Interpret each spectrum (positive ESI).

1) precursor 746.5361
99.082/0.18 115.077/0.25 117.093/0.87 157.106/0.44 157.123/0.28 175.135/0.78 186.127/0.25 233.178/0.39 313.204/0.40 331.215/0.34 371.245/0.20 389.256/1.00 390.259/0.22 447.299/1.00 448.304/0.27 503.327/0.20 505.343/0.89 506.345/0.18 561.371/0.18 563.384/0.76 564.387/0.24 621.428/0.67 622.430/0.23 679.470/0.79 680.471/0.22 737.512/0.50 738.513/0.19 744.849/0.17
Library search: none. No formula scored well. Small ions: 115.077 C6H11O2+. Observed at 9.4 min.

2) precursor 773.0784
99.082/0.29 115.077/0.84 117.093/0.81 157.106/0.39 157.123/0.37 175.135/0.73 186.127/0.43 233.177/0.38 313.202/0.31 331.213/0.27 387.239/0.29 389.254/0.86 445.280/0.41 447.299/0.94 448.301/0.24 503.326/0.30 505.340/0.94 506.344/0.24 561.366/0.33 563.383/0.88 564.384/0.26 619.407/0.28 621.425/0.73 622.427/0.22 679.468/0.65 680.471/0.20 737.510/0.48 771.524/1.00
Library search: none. No formula scored well. Small ions: 117.093 C6H13O2+, 99.082 C6H11O+. Observed at 9.6 min.

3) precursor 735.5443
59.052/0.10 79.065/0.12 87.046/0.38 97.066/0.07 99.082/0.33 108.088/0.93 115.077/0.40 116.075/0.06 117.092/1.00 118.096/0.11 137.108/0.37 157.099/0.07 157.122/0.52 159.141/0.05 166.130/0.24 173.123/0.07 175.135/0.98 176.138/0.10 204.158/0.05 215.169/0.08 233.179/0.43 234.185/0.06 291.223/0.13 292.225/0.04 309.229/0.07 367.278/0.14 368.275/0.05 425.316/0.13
Tentative composition C42H76N2O6P+. This scan alone may not settle the call. Estimated probability 0.87. Observed at 9.4 min.
Peak formulas, by exact mass: 87.046 C4H7O2+; 97.066 C6H9O+; 99.082 C6H11O+; 115.077 C6H11O2+; 117.092 C6H13O2+; 157.099 C7H13N2O2+; 157.122 C9H17O2+; 204.158 C10H22NO3+

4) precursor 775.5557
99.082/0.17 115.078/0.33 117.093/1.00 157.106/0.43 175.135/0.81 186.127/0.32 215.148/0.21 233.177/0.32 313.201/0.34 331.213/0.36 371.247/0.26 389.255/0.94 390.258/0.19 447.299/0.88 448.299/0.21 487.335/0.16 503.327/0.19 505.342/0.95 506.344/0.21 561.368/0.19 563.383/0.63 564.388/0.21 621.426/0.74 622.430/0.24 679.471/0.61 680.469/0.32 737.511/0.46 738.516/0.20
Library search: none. No formula scored well. Small ions: 117.093 C6H13O2+, 99.082 C6H11O+. Observed at 9.5 min.

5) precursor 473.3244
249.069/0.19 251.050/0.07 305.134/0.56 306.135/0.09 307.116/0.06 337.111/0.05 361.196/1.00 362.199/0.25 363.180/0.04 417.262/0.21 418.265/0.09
Tentative composition C29H46O3P+. This scan alone may not settle the call. Estimated probability 0.65. Observed at 9.3 min.
Peak formulas, by exact mass: 305.134 C17H22O3P+ (C12H24 lost); 361.196 C21H30O3P+ (C8H16 lost)
Ranked candidates for C29H45O3P [M+H]+: CC(C)(C)c1ccc(OP(C)(=O)Oc2ccc(C(C)(C)C)cc2C(C)(C)C)c(C(C)(C)C)c1, p=16%; bis(2,4-ditert-butylphenyl) methyl phosphite, COP(Oc1ccc(C(C)(C)C)cc1C(C)(C)C)Oc1ccc(C(C)(C)C)cc1C(C)(C)C, p=9%; Cc1cc(C(C)(C)C)c(OP(O)Oc2ccc(C(C)(C)C)cc2C(C)(C)C)c(C(C)(C)C)c1, p=7%; none of these, p=68%

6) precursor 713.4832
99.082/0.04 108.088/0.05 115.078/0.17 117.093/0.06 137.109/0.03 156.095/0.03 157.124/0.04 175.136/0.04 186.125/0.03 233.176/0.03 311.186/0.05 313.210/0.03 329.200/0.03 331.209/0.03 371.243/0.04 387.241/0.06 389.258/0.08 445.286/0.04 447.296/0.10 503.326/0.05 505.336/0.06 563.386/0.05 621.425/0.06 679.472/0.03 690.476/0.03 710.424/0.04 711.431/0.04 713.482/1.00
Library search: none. No formula scored well. Small ions: 137.109 C8H13N2+. Observed at 9.3 min.

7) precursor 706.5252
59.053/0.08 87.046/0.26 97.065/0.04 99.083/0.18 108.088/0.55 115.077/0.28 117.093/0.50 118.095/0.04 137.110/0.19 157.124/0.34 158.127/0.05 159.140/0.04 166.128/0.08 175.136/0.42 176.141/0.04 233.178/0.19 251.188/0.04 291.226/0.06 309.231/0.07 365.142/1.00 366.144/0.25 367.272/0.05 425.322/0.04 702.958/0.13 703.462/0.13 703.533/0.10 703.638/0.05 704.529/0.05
Tentative composition C41H73NO6P+. This ion alone may not settle the call. Observed at 9.2 min.

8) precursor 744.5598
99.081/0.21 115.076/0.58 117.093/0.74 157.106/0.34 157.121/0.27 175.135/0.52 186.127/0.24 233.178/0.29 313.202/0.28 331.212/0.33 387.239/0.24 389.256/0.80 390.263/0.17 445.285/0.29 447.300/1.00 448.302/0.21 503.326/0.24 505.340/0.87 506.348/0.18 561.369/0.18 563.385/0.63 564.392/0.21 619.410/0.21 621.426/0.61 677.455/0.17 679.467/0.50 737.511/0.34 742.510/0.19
Tentative composition C41H79NO8P+. This scan alone may not settle the call. Some main peaks are unassigned, so the spectrum may be mixed. Observed at 9.4 min.

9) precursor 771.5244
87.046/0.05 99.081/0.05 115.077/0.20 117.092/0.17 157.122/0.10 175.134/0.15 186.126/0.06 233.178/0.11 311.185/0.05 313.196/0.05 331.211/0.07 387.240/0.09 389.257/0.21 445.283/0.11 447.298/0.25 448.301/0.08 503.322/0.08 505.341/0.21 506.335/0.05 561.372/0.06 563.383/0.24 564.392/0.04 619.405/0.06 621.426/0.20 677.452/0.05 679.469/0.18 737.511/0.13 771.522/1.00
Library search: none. No formula scored well. Small ions: 87.046 C4H7O2+. Observed at 9.7 min.

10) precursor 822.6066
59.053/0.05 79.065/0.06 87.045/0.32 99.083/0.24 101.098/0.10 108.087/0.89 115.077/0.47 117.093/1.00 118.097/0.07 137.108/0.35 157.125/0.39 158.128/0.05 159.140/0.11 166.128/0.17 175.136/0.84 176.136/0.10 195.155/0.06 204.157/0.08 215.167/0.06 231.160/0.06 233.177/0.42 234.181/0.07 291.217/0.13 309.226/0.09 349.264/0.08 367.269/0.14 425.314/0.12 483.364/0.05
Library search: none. No formula scored well. Small ions: 159.140 C9H19O2+, 157.125 C9H17O2+, 101.098 C6H13O+, 87.045 C4H7O2+. Observed at 10.0 min.

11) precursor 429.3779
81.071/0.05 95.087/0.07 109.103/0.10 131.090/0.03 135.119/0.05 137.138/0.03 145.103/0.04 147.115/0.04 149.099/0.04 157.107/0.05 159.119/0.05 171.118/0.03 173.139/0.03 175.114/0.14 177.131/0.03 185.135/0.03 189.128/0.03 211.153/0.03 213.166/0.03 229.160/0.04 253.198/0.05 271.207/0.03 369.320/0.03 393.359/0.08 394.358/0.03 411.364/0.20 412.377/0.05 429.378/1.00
Tentatively CCC(CCC(C)C1CCC2C3C(=O)C=C4CC(O)CCC4(C)C3CCC12C)C(C)C or a related isomer (C29H48O2, [M+H]+). Estimated probability 0.51. Observed at 9.4 min.
Peak formulas, by exact mass: 81.071 C6H9+; 95.087 C7H11+; 109.103 C8H13+; 135.119 C10H15+; 145.103 C11H13+; 147.115 C11H15+; 159.119 C12H15+; 171.118 C13H15+; 189.128 C13H17O+; 213.166 C16H21+; 229.160 C16H21O+; 271.207 C19H27O+ (C10H22O lost); 369.320 C26H41O+ (C3H8O lost); 411.364 C29H47O+ (H2O lost); 429.378 precursor
Ranked candidates for C29H48O2 [M+H]+: CCC(CCC(C)C1CCC2C3C(=O)C=C4CC(O)CCC4(C)C3CCC12C)C(C)C, p=35%; CCC(CCC(C)C1CCC2C3C(C=O)=C4CC(O)CCC4(C)C3CCC12C)C(C)C, p=7%; Stigmastane-3,6-dione, CCC(CCC(C)C1CCC2C3CC(=O)C4CC(=O)CCC4(C)C3CCC12C)C(C)C, p=5%; none of these, p=53%

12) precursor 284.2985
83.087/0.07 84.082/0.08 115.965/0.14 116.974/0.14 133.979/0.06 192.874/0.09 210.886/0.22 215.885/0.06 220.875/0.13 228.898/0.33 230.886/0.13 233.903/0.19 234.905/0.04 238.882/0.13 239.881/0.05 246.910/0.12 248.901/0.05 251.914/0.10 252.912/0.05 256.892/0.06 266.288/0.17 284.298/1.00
Composition C18H38NO+; not identified further. This scan alone may not settle the call. Some main peaks are unassigned, so the spectrum may be mixed. Observed at 9.3 min.

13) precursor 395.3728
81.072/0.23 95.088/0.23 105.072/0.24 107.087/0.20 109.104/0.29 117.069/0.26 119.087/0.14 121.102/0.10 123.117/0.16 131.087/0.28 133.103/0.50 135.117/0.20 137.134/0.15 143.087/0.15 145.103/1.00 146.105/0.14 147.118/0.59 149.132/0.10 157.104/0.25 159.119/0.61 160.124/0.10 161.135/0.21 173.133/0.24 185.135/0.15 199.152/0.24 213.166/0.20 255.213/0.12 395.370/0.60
Tentative composition C29H47+. This scan alone may not settle the call. Estimated probability 0.84. Observed at 9.2 min.
Peak formulas, by exact mass: 107.087 C8H11+; 117.069 C9H9+; 119.087 C9H11+; 121.102 C9H13+; 123.117 C9H15+; 131.087 C10H11+; 133.103 C10H13+; 135.117 C10H15+; 137.134 C10H17+; 143.087 C11H11+; 145.103 C11H13+; 147.118 C11H15+; 149.132 C11H17+; 173.133 C13H17+; 185.135 C14H17+; 213.166 C16H21+ (C13H26 lost); 255.213 C19H27+ (C10H20 lost); 395.370 precursor
Ranked candidates: Ikshusterol, CCC(CCC(C)C1CCC2C3C(O)C=C4CC(O)CCC4(C)C3CCC12C)C(C)C as [M+H-2H2O]+, p=13%; Stigmast-4-ene-3,6-diol, CCC(CCC(C)C1CCC2C3CC(O)C4=CC(O)CCC4(C)C3CCC12C)C(C)C as [M+H-2H2O]+, p=3%; CCC(CCC(C)C1CCC2C3C=CC4=CC=CCC4(C)C3CCC12C)C(C)C as [M+H]+, p=3%; none of these, p=81%

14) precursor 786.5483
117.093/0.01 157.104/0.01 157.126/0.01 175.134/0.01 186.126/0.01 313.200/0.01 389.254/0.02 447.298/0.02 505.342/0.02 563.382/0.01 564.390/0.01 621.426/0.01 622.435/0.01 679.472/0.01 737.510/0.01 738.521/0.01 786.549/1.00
A weak lead: PC O-36:6, C44H78NO7P, [M+Na]+. This ion alone may not settle the call. Estimated probability 0.65. Observed at 9.6 min.
Peak formulas, by exact mass: 117.093 C6H13O2+; 175.134 C9H19O3+; 622.435 C37H62NNaO3P+ (C7H16O4 lost); 786.549 precursor

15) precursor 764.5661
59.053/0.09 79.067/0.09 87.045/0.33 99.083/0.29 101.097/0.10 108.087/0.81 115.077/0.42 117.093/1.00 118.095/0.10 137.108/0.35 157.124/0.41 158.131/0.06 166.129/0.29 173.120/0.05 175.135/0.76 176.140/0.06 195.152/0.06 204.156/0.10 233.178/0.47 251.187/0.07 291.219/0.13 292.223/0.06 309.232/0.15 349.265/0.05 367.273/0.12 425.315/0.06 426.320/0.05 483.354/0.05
A weak lead: PC O-36:6, C44H78NO7P, [M+H]+. This scan alone may not settle the call. Estimated probability 0.54. Observed at 9.6 min.
Peak formulas, by exact mass: 87.045 C4H7O2+; 101.097 C6H13O+; 115.077 C6H11O2+; 117.093 C6H13O2+; 157.124 C9H17O2+

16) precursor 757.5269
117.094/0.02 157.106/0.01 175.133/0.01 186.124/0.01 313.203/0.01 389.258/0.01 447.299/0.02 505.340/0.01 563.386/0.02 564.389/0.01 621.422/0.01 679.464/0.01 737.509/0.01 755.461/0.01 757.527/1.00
Tentative composition C42H75N2NaO6P+. This ion alone may not settle the call. Estimated probability 0.87. Observed at 9.4 min.
Peak formulas, by exact mass: 175.133 C9H19O3+; 186.124 C11H17NNa+; 757.527 precursor

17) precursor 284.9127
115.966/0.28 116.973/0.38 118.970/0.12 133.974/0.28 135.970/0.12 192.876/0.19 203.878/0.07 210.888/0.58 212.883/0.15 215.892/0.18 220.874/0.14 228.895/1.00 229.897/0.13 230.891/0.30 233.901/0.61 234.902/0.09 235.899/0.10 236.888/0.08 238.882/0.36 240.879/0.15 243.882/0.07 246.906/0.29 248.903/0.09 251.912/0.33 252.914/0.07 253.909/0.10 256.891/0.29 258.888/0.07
Likely inorganic or metal-containing ion. Estimated probability 0.80. Observed at 10.0 min.

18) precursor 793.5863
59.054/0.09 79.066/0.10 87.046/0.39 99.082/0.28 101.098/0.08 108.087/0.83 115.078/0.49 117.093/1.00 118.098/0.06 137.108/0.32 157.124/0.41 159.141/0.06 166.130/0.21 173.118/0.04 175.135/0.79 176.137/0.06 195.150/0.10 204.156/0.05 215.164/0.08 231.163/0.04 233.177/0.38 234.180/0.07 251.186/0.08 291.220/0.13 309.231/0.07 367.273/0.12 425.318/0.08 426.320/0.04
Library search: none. No formula scored well. Small ions: 117.093 C6H13O2+, 87.046 C4H7O2+. Observed at 9.8 min.

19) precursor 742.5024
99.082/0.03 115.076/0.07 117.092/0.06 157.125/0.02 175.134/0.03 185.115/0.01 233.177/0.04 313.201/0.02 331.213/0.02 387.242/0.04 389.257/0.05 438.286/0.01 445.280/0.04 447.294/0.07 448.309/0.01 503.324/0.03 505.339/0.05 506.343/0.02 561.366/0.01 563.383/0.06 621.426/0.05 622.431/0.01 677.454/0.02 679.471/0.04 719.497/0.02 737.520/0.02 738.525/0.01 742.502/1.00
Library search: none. Ranked ion formulas (unconfirmed): C40H73NO9P+ (score 0.35, explains 89%). Observed at 9.5 min.

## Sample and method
Source: Homo sapiens
Acquired on: maXis
Preparation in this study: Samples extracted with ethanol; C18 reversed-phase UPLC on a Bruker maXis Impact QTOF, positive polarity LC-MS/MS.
Sample metadata: material: skin swab; clinical group: healthy late preterm infant; method: C18 RP-UPLC maXis Impact positive mode
